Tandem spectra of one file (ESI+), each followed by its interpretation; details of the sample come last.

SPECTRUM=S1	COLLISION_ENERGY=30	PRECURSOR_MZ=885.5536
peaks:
productMz = 547.235 | intensity = 100 | ion = C33H31N4O4+
productMz = 607.255 | intensity = 81 | ion = C35H35N4O6+
productMz = 606.249 | intensity = 30 | ion = C35H34N4O6+•
productMz = 548.238 | intensity = 24
productMz = 608.259 | intensity = 20
productMz = 579.261 | intensity = 17 | ion = C34H35N4O5+
productMz = 857.559 | intensity = 6 | ion = C54H73N4O5+
Annotation: Likely formula C55H72N4O6 ([M+H]+, ion C55H73N4O6+). Likely class: Tetrapyrroles and derivatives. Observed at 413 s.
Chance of each structure for C55H72N4O6 [M+H]+: 0.30 C=CC1=C(C)C2=NC1=CC1=NC(=C(CC)C1=CO)C=c1[nH]c3c(c1C)C(=O)C(C(=O)OC)C=3C1=NC(=C2)C(C)C1CCC(=O)OCC=C(C)CCCC(C)CCCC(C)CCCC(C)C | 0.07 C=CC1=C(C)C2=NC1=CC1=NC(=CC3=NC4=C(C5=NC(=C2)C(C)C5CCC(=O)OCC=C(C)CCCC(C)CCCC(C)CCCC(C)C)C(O)(C(=O)OC)C(=O)C4=C3C)C(CC)=C1C | 0.04 C=CC1=C2C=C3N=C(C=c4[nH]c5c(c4C)C(=O)C(C(=O)OC)C=5C4=NC(=CC(=N2)C1=CO)C(C)C4CCC(=O)OCC=C(C)CCCC(C)CCCC(C)CCCC(C)C)C(CC)=C3C | 0.59 something else

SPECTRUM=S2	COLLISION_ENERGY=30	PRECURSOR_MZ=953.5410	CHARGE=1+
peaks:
productMz = 587.227 | intensity = 100 | ion = C33H32N4NaO5+
productMz = 588.234 | intensity = 70
productMz = 643.217 | intensity = 65 | ion = C35H32N4NaO7+
productMz = 675.243 | intensity = 58 | ion = C36H36N4NaO8+
productMz = 615.222 | intensity = 37 | ion = C34H32N4NaO6+
productMz = 571.233 | intensity = 30
productMz = 515.206 | intensity = 27
productMz = 644.220 | intensity = 15
productMz = 581.217 | intensity = 14
productMz = 676.246 | intensity = 14
productMz = 625.206 | intensity = 12 | ion = C35H30N4NaO6+
productMz = 616.227 | intensity = 12
productMz = 597.212 | intensity = 11 | ion = C34H30N4NaO5+
productMz = 589.238 | intensity = 11
productMz = 572.236 | intensity = 8
productMz = 647.248 | intensity = 8 | ion = C35H36N4NaO7+
productMz = 529.222 | intensity = 8
productMz = 599.227 | intensity = 7 | ion = C34H32N4NaO5+
Annotation: Tentative composition C56H74N4NaO8+. Another ion of the same compound would help confirm this. Observed at 413 s.

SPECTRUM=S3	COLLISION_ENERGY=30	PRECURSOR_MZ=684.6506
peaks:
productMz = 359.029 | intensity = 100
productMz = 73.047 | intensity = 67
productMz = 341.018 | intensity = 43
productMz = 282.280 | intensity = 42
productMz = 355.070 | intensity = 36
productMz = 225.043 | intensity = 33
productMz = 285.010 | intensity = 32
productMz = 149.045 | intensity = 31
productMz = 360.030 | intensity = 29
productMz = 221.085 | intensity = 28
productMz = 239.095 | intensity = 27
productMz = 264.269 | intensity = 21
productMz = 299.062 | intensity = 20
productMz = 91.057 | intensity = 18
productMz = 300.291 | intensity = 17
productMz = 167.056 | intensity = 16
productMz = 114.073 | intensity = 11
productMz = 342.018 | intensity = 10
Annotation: Tentative composition C42H86NO5+. Much of the strong signal is not assigned to this ion. The spectrum may be mixed. Observed at 414 s.

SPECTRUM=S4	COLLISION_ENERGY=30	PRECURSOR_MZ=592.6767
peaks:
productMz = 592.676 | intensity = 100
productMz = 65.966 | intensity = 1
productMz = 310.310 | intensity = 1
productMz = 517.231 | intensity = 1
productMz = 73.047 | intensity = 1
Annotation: Likely siloxane background ion. A better scan would help confirm this. Observed at 412 s.

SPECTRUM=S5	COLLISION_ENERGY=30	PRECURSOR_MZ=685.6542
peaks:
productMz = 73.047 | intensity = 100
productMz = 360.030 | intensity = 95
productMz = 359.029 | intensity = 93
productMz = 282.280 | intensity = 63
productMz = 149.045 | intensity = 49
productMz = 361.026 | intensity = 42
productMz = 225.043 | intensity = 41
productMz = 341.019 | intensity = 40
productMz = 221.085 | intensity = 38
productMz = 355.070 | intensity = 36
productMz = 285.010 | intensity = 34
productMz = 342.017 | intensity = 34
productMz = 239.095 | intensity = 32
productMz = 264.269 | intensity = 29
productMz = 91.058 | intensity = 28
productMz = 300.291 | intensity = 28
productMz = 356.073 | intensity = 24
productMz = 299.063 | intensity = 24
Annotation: Likely siloxane background ion. The spectrum may be mixed. Observed at 413 s.

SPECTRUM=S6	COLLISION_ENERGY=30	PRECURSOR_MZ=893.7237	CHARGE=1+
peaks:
productMz = 95.086 | intensity = 100 | ion = C7H11+
productMz = 109.101 | intensity = 64 | ion = C8H13+
productMz = 539.244 | intensity = 56
productMz = 121.101 | intensity = 56 | ion = C9H13+
productMz = 613.486 | intensity = 51
productMz = 599.505 | intensity = 48 | ion = C39H67O4+
productMz = 107.086 | intensity = 44 | ion = C8H11+
productMz = 135.117 | intensity = 42 | ion = C10H15+
productMz = 133.101 | intensity = 39 | ion = C10H13+
productMz = 187.148 | intensity = 37 | ion = C14H19+
productMz = 123.117 | intensity = 35 | ion = C9H15+
productMz = 147.117 | intensity = 33 | ion = C11H15+
productMz = 277.217 | intensity = 32 | ion = C18H29O2+
productMz = 119.086 | intensity = 31 | ion = C9H11+
productMz = 105.070 | intensity = 30 | ion = C8H9+
productMz = 159.118 | intensity = 24 | ion = C12H15+
productMz = 149.133 | intensity = 22 | ion = C11H17+
productMz = 259.207 | intensity = 22
Annotation: Tentative composition C57H97O7+. Another ion of the same compound would help confirm this. Observed at 413 s.

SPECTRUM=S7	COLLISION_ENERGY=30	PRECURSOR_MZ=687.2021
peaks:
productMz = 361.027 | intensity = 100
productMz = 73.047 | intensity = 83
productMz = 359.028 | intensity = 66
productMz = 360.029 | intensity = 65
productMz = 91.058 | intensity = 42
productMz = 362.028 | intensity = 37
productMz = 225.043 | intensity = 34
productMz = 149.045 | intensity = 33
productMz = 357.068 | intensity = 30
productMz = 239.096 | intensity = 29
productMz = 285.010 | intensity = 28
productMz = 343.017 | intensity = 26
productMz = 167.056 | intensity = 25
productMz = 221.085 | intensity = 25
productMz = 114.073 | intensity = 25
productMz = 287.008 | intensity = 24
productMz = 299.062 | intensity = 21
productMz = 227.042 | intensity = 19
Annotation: Likely siloxane background ion. The spectrum may be mixed. Observed at 413 s.

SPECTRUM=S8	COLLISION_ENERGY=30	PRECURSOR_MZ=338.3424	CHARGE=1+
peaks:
productMz = 83.086 | intensity = 100 | ion = C6H11+
productMz = 97.101 | intensity = 98 | ion = C7H13+
productMz = 69.070 | intensity = 85 | ion = C5H9+
productMz = 57.070 | intensity = 74 | ion = C4H9+
productMz = 95.086 | intensity = 53 | ion = C7H11+
productMz = 71.086 | intensity = 50 | ion = C5H11+
productMz = 81.070 | intensity = 48 | ion = C6H9+
productMz = 111.117 | intensity = 43 | ion = C8H15+
productMz = 135.117 | intensity = 41 | ion = C10H15+
productMz = 114.091 | intensity = 38 | ion = C6H12NO+
productMz = 109.101 | intensity = 37 | ion = C8H13+
productMz = 121.101 | intensity = 32 | ion = C9H13+
productMz = 100.076 | intensity = 32 | ion = C5H10NO+
productMz = 85.101 | intensity = 30 | ion = C6H13+
productMz = 149.133 | intensity = 30 | ion = C11H17+
productMz = 338.341 | intensity = 29 | ion = C22H44NO+ precursor
productMz = 303.305 | intensity = 24 | ion = C22H39+
productMz = 128.107 | intensity = 24 | ion = C7H14NO+
Annotation: Likely formula C22H43NO ([M+H]+, ion C22H44NO+). Observed at 414 s.

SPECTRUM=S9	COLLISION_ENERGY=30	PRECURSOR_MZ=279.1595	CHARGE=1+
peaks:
productMz = 149.024 | intensity = 100 | ion = C8H5O3+
productMz = 57.070 | intensity = 7 | ion = C4H9+
productMz = 150.027 | intensity = 6
productMz = 219.057 | intensity = 5
Annotation: Tentatively Dibutyl phthalate, CCCCOC(=O)c1ccccc1C(=O)OCCCC or a related isomer (C16H22O4, [M+H]+). Observed at 413 s.
Chance of each structure for C16H22O4 [M+H]+: 0.67 Dibutyl phthalate, CCCCOC(=O)c1ccccc1C(=O)OCCCC | 0.08 Diisobutyl phthalate, CC(C)COC(=O)c1ccccc1C(=O)OCC(C)C | 0.25 something else

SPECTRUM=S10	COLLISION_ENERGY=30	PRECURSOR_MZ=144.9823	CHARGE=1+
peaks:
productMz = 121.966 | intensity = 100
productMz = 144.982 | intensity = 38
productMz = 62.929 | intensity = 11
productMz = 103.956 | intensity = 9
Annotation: Likely inorganic or metal-containing ion. Observed at 414 s.

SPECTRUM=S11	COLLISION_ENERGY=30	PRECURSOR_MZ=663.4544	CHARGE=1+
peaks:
productMz = 495.266 | intensity = 100 | ion = C30H40O4P+
productMz = 439.204 | intensity = 36 | ion = C26H32O4P+
productMz = 551.329 | intensity = 20 | ion = C34H48O4P+
productMz = 496.270 | intensity = 18
productMz = 383.141 | intensity = 6 | ion = C22H24O4P+
productMz = 440.207 | intensity = 5
productMz = 552.333 | intensity = 4
Annotation: Likely Tris(2,4-di-tert-butylphenyl)phosphate, CC(C)(C)c1ccc(OP(=O)(Oc2ccc(C(C)(C)C)cc2C(C)(C)C)Oc2ccc(C(C)(C)C)cc2C(C)(C)C)c(C(C)(C)C)c1 (C42H63O4P, [M+H]+). Observed at 413 s.
Chance of each structure for C42H63O4P [M+H]+: 0.83 Tris(2,4-di-tert-butylphenyl)phosphate, CC(C)(C)c1ccc(OP(=O)(Oc2ccc(C(C)(C)C)cc2C(C)(C)C)Oc2ccc(C(C)(C)C)cc2C(C)(C)C)c(C(C)(C)C)c1 | 0.17 something else

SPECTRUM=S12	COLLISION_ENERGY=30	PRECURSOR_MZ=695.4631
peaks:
productMz = 120.966 | intensity = 100
productMz = 575.504 | intensity = 85
productMz = 597.485 | intensity = 68 | ion = C37H66NaO4+
productMz = 95.086 | intensity = 47 | ion = C7H11+
productMz = 81.070 | intensity = 42 | ion = C6H9+
productMz = 109.101 | intensity = 28 | ion = C8H13+
productMz = 495.267 | intensity = 22
productMz = 576.507 | intensity = 21
productMz = 83.086 | intensity = 20 | ion = C6H11+
productMz = 123.117 | intensity = 17 | ion = C9H15+
productMz = 97.102 | intensity = 15 | ion = C7H13+
productMz = 85.101 | intensity = 15 | ion = C6H13+
productMz = 93.070 | intensity = 14 | ion = C7H9+
productMz = 121.101 | intensity = 14 | ion = C9H13+
productMz = 135.117 | intensity = 13 | ion = C10H15+
productMz = 496.268 | intensity = 13
productMz = 137.133 | intensity = 12 | ion = C10H17+
productMz = 596.474 | intensity = 11
Annotation: Composition C37H69NaO8P+; not identified further. Likely class: Glycerophospholipids. Observed at 413 s.

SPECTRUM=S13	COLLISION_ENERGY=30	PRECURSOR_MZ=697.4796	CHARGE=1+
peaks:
productMz = 120.966 | intensity = 100
productMz = 599.502 | intensity = 84
productMz = 577.521 | intensity = 79 | ion = C37H69O4+
productMz = 95.086 | intensity = 68 | ion = C7H11+
productMz = 81.070 | intensity = 54 | ion = C6H9+
productMz = 109.101 | intensity = 41 | ion = C8H13+
productMz = 121.101 | intensity = 28 | ion = C9H13+
productMz = 83.086 | intensity = 26 | ion = C6H11+
productMz = 123.117 | intensity = 25 | ion = C9H15+
productMz = 578.523 | intensity = 25
productMz = 97.101 | intensity = 20 | ion = C7H13+
productMz = 85.101 | intensity = 19 | ion = C6H13+
productMz = 265.253 | intensity = 17 | ion = C18H33O+
productMz = 135.117 | intensity = 16 | ion = C10H15+
productMz = 111.117 | intensity = 15 | ion = C8H15+
productMz = 337.273 | intensity = 15 | ion = C21H37O3+
productMz = 600.504 | intensity = 13
productMz = 149.133 | intensity = 12 | ion = C11H17+
Annotation: Composition C39H70O8P+; not identified further. A better scan would help confirm this. Observed at 413 s.

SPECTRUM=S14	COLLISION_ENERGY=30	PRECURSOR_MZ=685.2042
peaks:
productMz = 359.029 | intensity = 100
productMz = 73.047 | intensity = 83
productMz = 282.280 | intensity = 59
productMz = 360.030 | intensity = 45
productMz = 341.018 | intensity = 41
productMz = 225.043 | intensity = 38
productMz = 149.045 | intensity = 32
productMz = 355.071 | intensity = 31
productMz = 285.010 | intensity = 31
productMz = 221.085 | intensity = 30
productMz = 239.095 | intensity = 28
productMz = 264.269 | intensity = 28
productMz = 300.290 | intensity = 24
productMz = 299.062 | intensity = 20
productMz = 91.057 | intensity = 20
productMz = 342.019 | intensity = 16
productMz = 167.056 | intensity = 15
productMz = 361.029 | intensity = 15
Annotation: Likely siloxane background ion. The spectrum may be mixed. Observed at 413 s.

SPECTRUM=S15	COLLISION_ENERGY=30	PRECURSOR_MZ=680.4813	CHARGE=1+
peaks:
productMz = 495.267 | intensity = 100 | ion = C30H40O4P+
productMz = 551.330 | intensity = 61 | ion = C34H48O4P+
productMz = 496.271 | intensity = 21
productMz = 607.390 | intensity = 17 | ion = C38H56O4P+
productMz = 552.334 | intensity = 14
productMz = 439.207 | intensity = 11
productMz = 81.070 | intensity = 6 | ion = C6H9+
productMz = 115.087 | intensity = 5
productMz = 95.086 | intensity = 5 | ion = C7H11+
productMz = 608.391 | intensity = 5
Annotation: Tentatively Tris(2,4-di-tert-butylphenyl)phosphate, CC(C)(C)c1ccc(OP(=O)(Oc2ccc(C(C)(C)C)cc2C(C)(C)C)Oc2ccc(C(C)(C)C)cc2C(C)(C)C)c(C(C)(C)C)c1 (C42H63O4P, [M+NH4]+). Observed at 412 s.
Chance of each structure for C42H63O4P [M+NH4]+: 0.61 Tris(2,4-di-tert-butylphenyl)phosphate, CC(C)(C)c1ccc(OP(=O)(Oc2ccc(C(C)(C)C)cc2C(C)(C)C)Oc2ccc(C(C)(C)C)cc2C(C)(C)C)c(C(C)(C)C)c1 | 0.39 something else

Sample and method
Organism or sample type: Staphylococcus xylosus
MS platform: Thermo Orbitrap Exploris 120
Study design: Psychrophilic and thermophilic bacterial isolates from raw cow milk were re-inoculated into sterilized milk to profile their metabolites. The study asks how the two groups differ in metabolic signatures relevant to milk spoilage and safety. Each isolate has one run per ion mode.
Sample metadata: material: sterilized milk culture; treatment: psychrophilic isolate inoculated, 6.5 C for 10 days; method: positive ion mode; strain: isolate E63; group: psychrophile
Project: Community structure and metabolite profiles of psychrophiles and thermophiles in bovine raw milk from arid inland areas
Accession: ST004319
